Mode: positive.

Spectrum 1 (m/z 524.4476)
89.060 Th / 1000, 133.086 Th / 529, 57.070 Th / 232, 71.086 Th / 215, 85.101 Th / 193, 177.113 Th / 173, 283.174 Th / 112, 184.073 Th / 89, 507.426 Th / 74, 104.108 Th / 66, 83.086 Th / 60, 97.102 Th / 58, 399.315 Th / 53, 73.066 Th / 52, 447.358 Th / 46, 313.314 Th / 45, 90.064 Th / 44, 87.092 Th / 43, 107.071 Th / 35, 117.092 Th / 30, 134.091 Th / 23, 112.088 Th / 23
Tentatively CCCCCCCCCCCCCCCCOCCOCCOCCOCCOCCOCCO or a related isomer (C28H58O7, [M+NH4]+). Likely class: Organooxygen compounds. Estimated probability 0.64. Retention 360 s.
Fragment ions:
507.426 C28H59O7+ (loss of NH3)
283.174 C12H27O7+
97.102 C7H13+
85.101 C6H13+
83.086 C6H11+
73.066 C4H9O+
71.086 C5H11+
57.070 C4H9+
Possible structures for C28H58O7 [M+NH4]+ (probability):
CCCCCCCCCCCCCCCCOCCOCCOCCOCCOCCOCCO (0.64)
other (0.36)

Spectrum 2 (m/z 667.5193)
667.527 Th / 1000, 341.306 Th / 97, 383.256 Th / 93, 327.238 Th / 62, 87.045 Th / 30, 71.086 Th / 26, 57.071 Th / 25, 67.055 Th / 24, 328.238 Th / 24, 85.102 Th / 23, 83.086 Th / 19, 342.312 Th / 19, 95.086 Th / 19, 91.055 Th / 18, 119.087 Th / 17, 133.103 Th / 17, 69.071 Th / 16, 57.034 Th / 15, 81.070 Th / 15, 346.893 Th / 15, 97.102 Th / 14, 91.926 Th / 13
Low-mass fragments fit 97.102 C7H13+, 95.086 C7H11+, 91.055 C7H7+, 87.045 C4H7O2+, 85.102 C6H13+, 83.086 C6H11+, 81.070 C6H9+, 71.086 C5H11+, 69.071 C5H9+, 67.055 C5H7+, 57.071 C4H9+, 57.034 C3H5O+. Possible markers: 91.055 (benzyl or tropylium). Retention 442 s.

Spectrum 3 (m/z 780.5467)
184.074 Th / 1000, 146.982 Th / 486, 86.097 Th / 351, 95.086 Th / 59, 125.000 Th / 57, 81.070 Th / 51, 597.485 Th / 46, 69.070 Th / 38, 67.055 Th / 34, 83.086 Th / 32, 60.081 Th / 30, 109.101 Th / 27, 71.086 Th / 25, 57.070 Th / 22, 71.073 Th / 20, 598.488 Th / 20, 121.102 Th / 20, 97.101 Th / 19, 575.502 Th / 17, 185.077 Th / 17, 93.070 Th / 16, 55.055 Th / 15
Tentatively the lipid PC 36:5 (C44H78NO8P, [M+H]+). Estimated probability 0.69. Retention 351 s.
Fragment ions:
184.074 C5H15NO4P+
125.000 C2H6O4P+
95.086 C7H11+
86.097 C5H12N+
81.070 C6H9+

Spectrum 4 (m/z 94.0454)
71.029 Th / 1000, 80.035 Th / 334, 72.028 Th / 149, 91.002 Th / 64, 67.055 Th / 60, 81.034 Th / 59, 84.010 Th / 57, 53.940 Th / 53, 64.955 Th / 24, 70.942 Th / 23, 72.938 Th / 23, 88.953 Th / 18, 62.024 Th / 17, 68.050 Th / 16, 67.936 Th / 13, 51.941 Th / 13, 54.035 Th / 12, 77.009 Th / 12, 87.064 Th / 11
Unknown. Retention 486 s.

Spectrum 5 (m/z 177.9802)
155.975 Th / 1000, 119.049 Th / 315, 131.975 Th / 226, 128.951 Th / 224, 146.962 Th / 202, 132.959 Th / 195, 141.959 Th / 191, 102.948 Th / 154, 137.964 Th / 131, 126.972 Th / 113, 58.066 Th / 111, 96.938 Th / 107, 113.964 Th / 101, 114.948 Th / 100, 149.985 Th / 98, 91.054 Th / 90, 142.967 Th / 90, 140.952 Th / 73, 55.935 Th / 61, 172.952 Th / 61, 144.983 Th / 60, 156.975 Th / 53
Reads as inorganic or metal-containing ion. Estimated probability 0.80. Retention 477 s.

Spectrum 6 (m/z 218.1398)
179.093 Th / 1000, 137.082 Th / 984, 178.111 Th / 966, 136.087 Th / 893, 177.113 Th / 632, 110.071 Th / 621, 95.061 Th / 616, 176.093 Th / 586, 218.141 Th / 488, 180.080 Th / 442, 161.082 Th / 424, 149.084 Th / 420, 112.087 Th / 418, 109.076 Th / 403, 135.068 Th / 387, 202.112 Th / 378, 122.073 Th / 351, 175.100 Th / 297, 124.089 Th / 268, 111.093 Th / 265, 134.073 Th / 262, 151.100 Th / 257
Ion formula probably C11H16N5+. This spectrum alone may not be enough to confirm it. Estimated probability 0.67. Retention 357 s.
Fragment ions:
218.141 precursor
176.093 C8H10N5+ (loss of C3H6)
161.082 C8H9N4+ (loss of C3H7N)
137.082 C6H9N4+ (loss of C5H7N)
136.087 C7H10N3+ (loss of C4H6N2)
112.087 C5H10N3+
111.093 C6H11N2+
110.071 C5H8N3+
109.076 C6H9N2+
95.061 C5H7N2+

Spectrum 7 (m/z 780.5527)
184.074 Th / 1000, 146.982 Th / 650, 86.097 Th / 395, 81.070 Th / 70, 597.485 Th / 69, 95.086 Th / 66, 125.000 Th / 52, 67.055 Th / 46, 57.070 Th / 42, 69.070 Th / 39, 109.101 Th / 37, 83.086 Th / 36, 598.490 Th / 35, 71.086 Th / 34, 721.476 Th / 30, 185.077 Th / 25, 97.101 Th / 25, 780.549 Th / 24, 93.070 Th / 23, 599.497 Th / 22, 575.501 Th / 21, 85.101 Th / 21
Tentatively the lipid PC 36:5 (C44H78NO8P, [M+H]+). Estimated probability 0.68. Retention 465 s.
Fragment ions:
780.549 precursor
184.074 C5H15NO4P+
125.000 C2H6O4P+
95.086 C7H11+
86.097 C5H12N+
81.070 C6H9+
67.055 C5H7+
57.070 C4H9+

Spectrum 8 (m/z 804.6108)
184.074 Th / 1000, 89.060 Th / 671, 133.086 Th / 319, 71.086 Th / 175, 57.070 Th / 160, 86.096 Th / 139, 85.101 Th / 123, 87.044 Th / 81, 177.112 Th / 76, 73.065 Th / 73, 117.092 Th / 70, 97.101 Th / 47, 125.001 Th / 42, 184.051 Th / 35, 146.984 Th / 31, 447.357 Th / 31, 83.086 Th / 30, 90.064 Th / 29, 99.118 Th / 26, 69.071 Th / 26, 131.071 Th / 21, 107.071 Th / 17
Ion formula probably C44H87NO9P+. Estimated probability 0.51. Retention 344 s.
Fragment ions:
184.074 C5H15NO4P+
97.101 C7H13+
87.044 C4H7O2+
86.096 C5H12N+
85.101 C6H13+
73.065 C4H9O+
71.086 C5H11+
57.070 C4H9+

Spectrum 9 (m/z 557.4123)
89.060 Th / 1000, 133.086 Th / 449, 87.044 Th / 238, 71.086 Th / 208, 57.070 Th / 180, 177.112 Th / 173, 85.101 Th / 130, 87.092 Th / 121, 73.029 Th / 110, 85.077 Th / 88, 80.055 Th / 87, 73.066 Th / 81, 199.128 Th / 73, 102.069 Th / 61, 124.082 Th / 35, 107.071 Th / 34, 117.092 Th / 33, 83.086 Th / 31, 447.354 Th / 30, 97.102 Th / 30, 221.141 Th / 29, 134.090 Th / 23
Low-mass fragments fit 89.060 C4H9O2+, 87.092 C4H11N2+, 87.044 C4H7O2+, 85.101 C6H13+, 85.077 C4H9N2+, 73.066 C4H9O+, 73.029 C3H5O2+, 71.086 C5H11+, 57.070 C4H9+. Possible markers: 89.060 (polyethylene glycol unit). Retention 354 s.

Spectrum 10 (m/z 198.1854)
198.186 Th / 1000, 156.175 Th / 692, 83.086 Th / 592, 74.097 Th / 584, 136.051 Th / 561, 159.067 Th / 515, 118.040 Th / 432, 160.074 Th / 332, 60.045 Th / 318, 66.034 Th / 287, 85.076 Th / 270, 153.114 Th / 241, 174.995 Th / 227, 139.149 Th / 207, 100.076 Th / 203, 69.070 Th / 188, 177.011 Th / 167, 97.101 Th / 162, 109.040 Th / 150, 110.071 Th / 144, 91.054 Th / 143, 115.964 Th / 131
Likely formula C12H23NO ([M+H]+, ion C12H24NO+). Retention 464 s.

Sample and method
Organism or sample type: Mus musculus
Instrument: Q-Exactive
Preparation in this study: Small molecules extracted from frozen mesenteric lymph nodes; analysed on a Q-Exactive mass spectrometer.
Material: mesenteric lymph node
Medium: high-fat diet
Genotype: LDLR knockout
Project: Mouse Mesenteric Lymph Node Metabolites
